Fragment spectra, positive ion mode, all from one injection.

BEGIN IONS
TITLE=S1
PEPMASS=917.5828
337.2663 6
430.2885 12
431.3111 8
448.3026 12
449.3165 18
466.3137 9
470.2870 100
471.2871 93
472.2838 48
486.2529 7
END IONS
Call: Ion formula probably C52H82N2NaO10+. This ion alone may not settle the call. (p = 0.53). Elutes at 17.5 min.

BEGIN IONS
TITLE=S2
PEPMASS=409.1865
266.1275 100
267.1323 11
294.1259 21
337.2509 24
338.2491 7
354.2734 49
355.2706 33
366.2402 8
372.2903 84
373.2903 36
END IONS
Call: Ion formula probably C21H29O8+. This spectrum alone may not be enough to confirm it. Much of the strong signal is not assigned to this ion. Elutes at 17.5 min.

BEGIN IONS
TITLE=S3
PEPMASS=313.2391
91.0507 18
95.0807 18
105.0696 22 C8H9+
107.0813 18
109.0983 25
119.0825 15
277.2154 100 C18H29O2+
278.2196 18
295.2241 90 C18H31O3+
296.2325 18
END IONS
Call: Ion formula probably C18H33O4+. This ion alone may not settle the call. (p = 0.65). Elutes at 17.6 min.

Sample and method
Source: Microbacteriaceae
MS platform: micrOTOF-Q II
Study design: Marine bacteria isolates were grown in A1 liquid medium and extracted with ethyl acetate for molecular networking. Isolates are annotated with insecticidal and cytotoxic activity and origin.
Run details: extract: ethyl acetate; method: C18 reverse phase, ESI positive, micrOTOF-Q II; material: bacterial culture extract; setting: marine, Antarctica; medium: A1 liquid medium; insecticidal activity class: C
Study: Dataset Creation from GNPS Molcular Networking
